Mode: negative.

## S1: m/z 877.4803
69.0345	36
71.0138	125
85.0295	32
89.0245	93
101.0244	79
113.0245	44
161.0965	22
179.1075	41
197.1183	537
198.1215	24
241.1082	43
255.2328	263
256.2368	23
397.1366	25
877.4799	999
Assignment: Tentative composition C43H73O18-. (p = 0.59). CE 27.5.
Peak formulas, by exact mass: 69.0345 C4H5O-; 71.0138 C3H3O2-; 85.0295 C4H5O2-; 89.0245 C3H5O3-; 101.0244 C4H5O3-; 113.0245 C5H5O3-; 161.0965 C11H13O-; 179.1075 C11H15O2-; 197.1183 C11H17O3-; 241.1082 C12H17O5-; 255.2328 C16H31O2-; 397.1366 C15H25O12-; 877.4799 C43H73O18- (precursor)

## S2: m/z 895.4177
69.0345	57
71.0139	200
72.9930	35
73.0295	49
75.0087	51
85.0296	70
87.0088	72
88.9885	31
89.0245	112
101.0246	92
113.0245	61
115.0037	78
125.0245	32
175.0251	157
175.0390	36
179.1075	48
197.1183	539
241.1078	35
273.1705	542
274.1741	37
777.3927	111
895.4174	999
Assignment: Small ions: 125.0245 C6H5O3-, 115.0037 C4H3O4-, 113.0245 C5H5O3-, 101.0246 C4H5O3-, 89.0245 C3H5O3-, 87.0088 C3H3O3-, 85.0296 C4H5O2-, 75.0087 C2H3O3-, 73.0295 C3H5O2-, 72.9930 C2HO3-, 71.0139 C3H3O2-, 69.0345 C4H5O-. CE 27.5.

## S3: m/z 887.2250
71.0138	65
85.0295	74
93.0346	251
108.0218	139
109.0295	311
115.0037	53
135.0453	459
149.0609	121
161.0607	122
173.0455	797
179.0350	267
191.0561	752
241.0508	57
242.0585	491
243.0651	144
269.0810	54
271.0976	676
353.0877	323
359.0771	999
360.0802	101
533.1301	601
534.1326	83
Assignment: Tentative composition C41H43O22-. (p = 0.78). CE 27.5.
Peak formulas, by exact mass: 71.0138 C3H3O2-; 85.0295 C4H5O2-; 93.0346 C6H5O-; 108.0218 C6H4O2-•; 109.0295 C6H5O2-; 115.0037 C4H3O4-; 135.0453 C8H7O2-; 149.0609 C9H9O2-; 161.0607 C10H9O2-; 173.0455 C7H9O5-; 179.0350 C9H7O4-; 191.0561 C7H11O6-; 241.0508 C14H9O4-; 242.0585 C14H10O4-•; 271.0976 C16H15O4-; 353.0877 C16H17O9-; 359.0771 C18H15O8-; 533.1301 C25H25O13-

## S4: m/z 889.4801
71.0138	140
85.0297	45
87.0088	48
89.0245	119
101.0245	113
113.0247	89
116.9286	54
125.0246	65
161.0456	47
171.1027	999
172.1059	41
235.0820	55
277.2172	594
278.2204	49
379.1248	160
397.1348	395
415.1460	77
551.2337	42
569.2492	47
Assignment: Tentative composition C44H73O18-. (p = 0.64). CE 27.5.
Peak formulas, by exact mass: 71.0138 C3H3O2-; 85.0297 C4H5O2-; 87.0088 C3H3O3-; 89.0245 C3H5O3-; 101.0245 C4H5O3-; 113.0247 C5H5O3-; 125.0246 C6H5O3-; 161.0456 C6H9O5-; 171.1027 C9H15O3-; 235.0820 C9H15O7-; 277.2172 C18H29O2-; 379.1248 C15H23O11-; 397.1348 C15H25O12-; 415.1460 C15H27O13-; 551.2337 C24H39O14-

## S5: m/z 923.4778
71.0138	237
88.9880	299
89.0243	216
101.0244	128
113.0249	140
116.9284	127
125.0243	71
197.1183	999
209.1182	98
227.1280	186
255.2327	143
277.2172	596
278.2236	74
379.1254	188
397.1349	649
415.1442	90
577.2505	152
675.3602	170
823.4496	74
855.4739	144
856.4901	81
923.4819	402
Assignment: Small ions: 125.0243 C6H5O3-, 113.0249 C5H5O3-, 101.0244 C4H5O3-, 89.0243 C3H5O3-, 71.0138 C3H3O2-. CE 27.5.

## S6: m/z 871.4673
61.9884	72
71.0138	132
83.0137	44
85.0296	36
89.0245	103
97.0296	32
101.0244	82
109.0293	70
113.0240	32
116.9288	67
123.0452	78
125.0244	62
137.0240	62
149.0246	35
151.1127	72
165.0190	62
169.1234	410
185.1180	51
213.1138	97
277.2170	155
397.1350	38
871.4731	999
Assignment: Small ions: 169.1234 C10H17O2-, 151.1127 C10H15O-, 125.0244 C6H5O3-, 123.0452 C7H7O2-, 109.0293 C6H5O2-, 101.0244 C4H5O3-, 97.0296 C5H5O2-, 89.0245 C3H5O3-, 85.0296 C4H5O2-, 83.0137 C4H3O2-, 71.0138 C3H3O2-. CE 27.5.

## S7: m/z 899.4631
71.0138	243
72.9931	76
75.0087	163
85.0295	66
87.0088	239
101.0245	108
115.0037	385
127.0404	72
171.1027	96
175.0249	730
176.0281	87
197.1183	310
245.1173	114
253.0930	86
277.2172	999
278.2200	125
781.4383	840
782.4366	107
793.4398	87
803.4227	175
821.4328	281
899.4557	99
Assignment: Tentative composition C45H71O18-. (p = 0.59). CE 27.5.
Peak formulas, by exact mass: 71.0138 C3H3O2-; 72.9931 C2HO3-; 75.0087 C2H3O3-; 85.0295 C4H5O2-; 87.0088 C3H3O3-; 101.0245 C4H5O3-; 115.0037 C4H3O4-; 127.0404 C6H7O3-; 171.1027 C9H15O3-; 175.0249 C6H7O6-; 197.1183 C11H17O3-; 253.0930 C9H17O8-; 277.2172 C18H29O2-; 781.4383 C41H65O14-; 793.4398 C42H65O14-; 803.4227 C43H63O14- loss of C2H8O4; 821.4328 C43H65O15- loss of C2H6O3; 899.4557 C45H71O18- (precursor)

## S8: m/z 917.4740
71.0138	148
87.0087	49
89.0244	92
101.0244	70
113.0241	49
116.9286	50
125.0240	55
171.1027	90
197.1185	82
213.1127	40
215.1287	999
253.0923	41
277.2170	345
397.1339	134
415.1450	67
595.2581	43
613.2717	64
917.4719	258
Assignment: Small ions: 171.1027 C9H15O3-, 101.0244 C4H5O3-, 89.0244 C3H5O3-, 71.0138 C3H3O2-. CE 27.5.

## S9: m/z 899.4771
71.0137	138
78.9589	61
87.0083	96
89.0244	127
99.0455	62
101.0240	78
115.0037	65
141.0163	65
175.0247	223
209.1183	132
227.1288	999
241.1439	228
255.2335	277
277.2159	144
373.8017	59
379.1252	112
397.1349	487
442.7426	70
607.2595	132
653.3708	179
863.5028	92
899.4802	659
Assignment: Small ions: 115.0037 C4H3O4-, 99.0455 C5H7O2-, 89.0244 C3H5O3-, 71.0137 C3H3O2-. CE 27.5.

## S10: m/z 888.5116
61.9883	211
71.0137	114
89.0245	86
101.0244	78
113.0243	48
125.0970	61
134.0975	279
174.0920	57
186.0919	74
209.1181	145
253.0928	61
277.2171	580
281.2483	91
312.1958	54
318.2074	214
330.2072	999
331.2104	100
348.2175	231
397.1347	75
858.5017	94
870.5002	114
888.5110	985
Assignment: Small ions: 134.0975 C9H12N-, 125.0970 C8H13O-, 101.0244 C4H5O3-, 89.0245 C3H5O3-, 71.0137 C3H3O2-. CE 27.5.

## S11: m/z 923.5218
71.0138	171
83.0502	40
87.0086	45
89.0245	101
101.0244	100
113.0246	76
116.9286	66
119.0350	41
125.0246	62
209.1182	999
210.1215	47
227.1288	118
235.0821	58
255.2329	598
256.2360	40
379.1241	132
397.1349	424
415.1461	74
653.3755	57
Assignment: Small ions: 125.0246 C6H5O3-, 113.0246 C5H5O3-, 101.0244 C4H5O3-, 89.0245 C3H5O3-, 71.0138 C3H3O2-. CE 27.5.

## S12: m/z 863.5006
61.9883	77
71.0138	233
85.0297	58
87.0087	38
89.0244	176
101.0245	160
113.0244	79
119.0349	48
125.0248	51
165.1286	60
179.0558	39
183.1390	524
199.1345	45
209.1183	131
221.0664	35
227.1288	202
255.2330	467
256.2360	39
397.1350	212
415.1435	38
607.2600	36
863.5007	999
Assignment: Tentative composition C43H75O17-. (p = 0.81). CE 27.5.
Peak formulas, by exact mass: 71.0138 C3H3O2-; 85.0297 C4H5O2-; 87.0087 C3H3O3-; 89.0244 C3H5O3-; 101.0245 C4H5O3-; 113.0244 C5H5O3-; 119.0349 C4H7O4-; 125.0248 C6H5O3-; 165.1286 C11H17O-; 179.0558 C6H11O6-; 183.1390 C11H19O2-; 199.1345 C11H19O3-; 209.1183 C12H17O3-; 221.0664 C8H13O7-; 227.1288 C12H19O4-; 255.2330 C16H31O2-; 397.1350 C15H25O12-; 607.2600 C27H43O15-; 863.5007 C43H75O17- (precursor)

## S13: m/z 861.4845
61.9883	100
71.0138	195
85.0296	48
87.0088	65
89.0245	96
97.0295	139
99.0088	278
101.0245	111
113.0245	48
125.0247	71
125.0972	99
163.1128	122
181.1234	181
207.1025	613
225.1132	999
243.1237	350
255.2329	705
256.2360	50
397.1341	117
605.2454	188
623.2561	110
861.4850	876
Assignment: Ion C43H73O17-, likely [M-H]- of C43H74O17; structure open. (p = 0.75). CE 27.5.
Peak formulas, by exact mass: 71.0138 C3H3O2-; 85.0296 C4H5O2-; 87.0088 C3H3O3-; 89.0245 C3H5O3-; 97.0295 C5H5O2-; 99.0088 C4H3O3-; 101.0245 C4H5O3-; 113.0245 C5H5O3-; 125.0247 C6H5O3-; 125.0972 C8H13O-; 163.1128 C11H15O-; 181.1234 C11H17O2-; 207.1025 C12H15O3-; 225.1132 C12H17O4-; 243.1237 C12H19O5-; 255.2329 C16H31O2-; 605.2454 C27H41O15-; 623.2561 C27H43O16-; 861.4850 C43H73O17- (precursor)

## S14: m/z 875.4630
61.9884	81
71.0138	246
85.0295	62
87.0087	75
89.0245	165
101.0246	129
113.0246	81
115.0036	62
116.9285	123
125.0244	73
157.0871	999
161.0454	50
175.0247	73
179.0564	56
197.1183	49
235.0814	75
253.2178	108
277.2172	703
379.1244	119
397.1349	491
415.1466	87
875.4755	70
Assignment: Small ions: 157.0871 C8H13O3-, 125.0244 C6H5O3-, 115.0036 C4H3O4-, 113.0246 C5H5O3-, 101.0246 C4H5O3-, 89.0245 C3H5O3-, 87.0087 C3H3O3-, 85.0295 C4H5O2-, 71.0138 C3H3O2-. CE 27.5.

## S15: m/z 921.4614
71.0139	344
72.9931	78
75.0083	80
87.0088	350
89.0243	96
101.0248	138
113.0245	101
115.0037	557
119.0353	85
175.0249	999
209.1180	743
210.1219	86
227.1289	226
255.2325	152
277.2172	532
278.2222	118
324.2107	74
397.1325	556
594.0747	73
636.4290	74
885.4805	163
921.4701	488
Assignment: Small ions: 119.0353 C4H7O4-, 115.0037 C4H3O4-, 113.0245 C5H5O3-, 101.0248 C4H5O3-, 89.0243 C3H5O3-, 87.0088 C3H3O3-, 72.9931 C2HO3-, 71.0139 C3H3O2-. CE 27.5.

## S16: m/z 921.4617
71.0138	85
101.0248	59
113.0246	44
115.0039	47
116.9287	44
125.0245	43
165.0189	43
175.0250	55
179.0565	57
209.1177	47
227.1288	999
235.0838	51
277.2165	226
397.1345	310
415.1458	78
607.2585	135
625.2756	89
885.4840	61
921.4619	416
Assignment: Small ions: 101.0248 C4H5O3-, 71.0138 C3H3O2-. CE 27.5.

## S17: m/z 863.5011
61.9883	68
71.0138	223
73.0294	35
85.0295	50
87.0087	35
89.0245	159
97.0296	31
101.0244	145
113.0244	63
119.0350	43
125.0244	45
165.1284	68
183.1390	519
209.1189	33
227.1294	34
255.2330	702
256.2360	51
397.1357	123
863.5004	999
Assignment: Ion C43H75O17-, likely [M-H]- of C43H76O17; structure open. (p = 0.74). CE 27.5.
Peak formulas, by exact mass: 71.0138 C3H3O2-; 73.0294 C3H5O2-; 85.0295 C4H5O2-; 87.0087 C3H3O3-; 89.0245 C3H5O3-; 97.0296 C5H5O2-; 101.0244 C4H5O3-; 113.0244 C5H5O3-; 119.0350 C4H7O4-; 125.0244 C6H5O3-; 165.1284 C11H17O-; 183.1390 C11H19O2-; 209.1189 C12H17O3-; 227.1294 C12H19O4-; 255.2330 C16H31O2-; 397.1357 C15H25O12-; 863.5004 C43H75O17- (precursor)

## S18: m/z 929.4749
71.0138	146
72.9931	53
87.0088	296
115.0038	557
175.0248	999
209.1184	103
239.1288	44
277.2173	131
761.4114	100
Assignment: Tentative composition C46H73O19-. (p = 0.81). CE 27.5.
Peak formulas, by exact mass: 71.0138 C3H3O2-; 72.9931 C2HO3-; 87.0088 C3H3O3-; 115.0038 C4H3O4-; 175.0248 C6H7O6-; 209.1184 C12H17O3-; 239.1288 C13H19O4-; 277.2173 C18H29O2-; 761.4114 C41H61O13-

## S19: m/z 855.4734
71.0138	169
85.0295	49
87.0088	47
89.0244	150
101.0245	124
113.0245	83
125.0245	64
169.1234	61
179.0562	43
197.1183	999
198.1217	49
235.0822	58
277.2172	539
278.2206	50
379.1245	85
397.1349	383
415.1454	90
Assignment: Small ions: 169.1234 C10H17O2-, 125.0245 C6H5O3-, 113.0245 C5H5O3-, 101.0245 C4H5O3-, 89.0244 C3H5O3-, 71.0138 C3H3O2-. CE 27.5.

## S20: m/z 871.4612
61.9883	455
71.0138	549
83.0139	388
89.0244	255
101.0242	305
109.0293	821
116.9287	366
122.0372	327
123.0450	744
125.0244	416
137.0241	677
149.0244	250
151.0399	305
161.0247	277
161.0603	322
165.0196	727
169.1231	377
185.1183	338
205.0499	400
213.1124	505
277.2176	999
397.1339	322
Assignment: Small ions: 151.0399 C8H7O3-, 149.0244 C8H5O3-, 125.0244 C6H5O3-, 123.0450 C7H7O2-, 109.0293 C6H5O2-, 101.0242 C4H5O3-, 89.0244 C3H5O3-, 83.0139 C4H3O2-, 71.0138 C3H3O2-. CE 27.5.

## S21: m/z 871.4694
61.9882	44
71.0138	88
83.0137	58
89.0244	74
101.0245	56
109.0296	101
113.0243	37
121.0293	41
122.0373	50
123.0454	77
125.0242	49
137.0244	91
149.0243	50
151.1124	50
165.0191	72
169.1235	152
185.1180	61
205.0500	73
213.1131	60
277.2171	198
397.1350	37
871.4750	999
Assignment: Tentative composition C44H71O17-. (p = 0.76). CE 27.5.
Peak formulas, by exact mass: 71.0138 C3H3O2-; 83.0137 C4H3O2-; 89.0244 C3H5O3-; 101.0245 C4H5O3-; 109.0296 C6H5O2-; 113.0243 C5H5O3-; 121.0293 C7H5O2-; 122.0373 C7H6O2-•; 123.0454 C7H7O2-; 125.0242 C6H5O3-; 137.0244 C7H5O3-; 149.0243 C8H5O3-; 151.1124 C10H15O-; 165.0191 C8H5O4-; 169.1235 C10H17O2-; 185.1180 C10H17O3-; 205.0500 C11H9O4-; 213.1131 C11H17O4-; 277.2171 C18H29O2-; 397.1350 C15H25O12-; 871.4750 C44H71O17- (precursor)

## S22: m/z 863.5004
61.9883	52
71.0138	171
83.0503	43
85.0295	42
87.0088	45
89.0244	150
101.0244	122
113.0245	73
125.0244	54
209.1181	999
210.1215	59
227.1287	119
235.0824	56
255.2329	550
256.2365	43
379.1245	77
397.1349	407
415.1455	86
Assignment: Tentative composition C43H75O17-. (p = 0.62). CE 27.5.
Peak formulas, by exact mass: 71.0138 C3H3O2-; 83.0503 C5H7O-; 85.0295 C4H5O2-; 87.0088 C3H3O3-; 89.0244 C3H5O3-; 101.0244 C4H5O3-; 113.0245 C5H5O3-; 125.0244 C6H5O3-; 209.1181 C12H17O3-; 227.1287 C12H19O4-; 235.0824 C9H15O7-; 255.2329 C16H31O2-; 379.1245 C15H23O11-; 397.1349 C15H25O12-; 415.1455 C15H27O13-

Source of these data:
Species named by the depositors: Tamarindus indica
Instrument: Q Exactive
Data set: Reference metabolome of Tamarindus indica, several tissues, redundant spectra removed
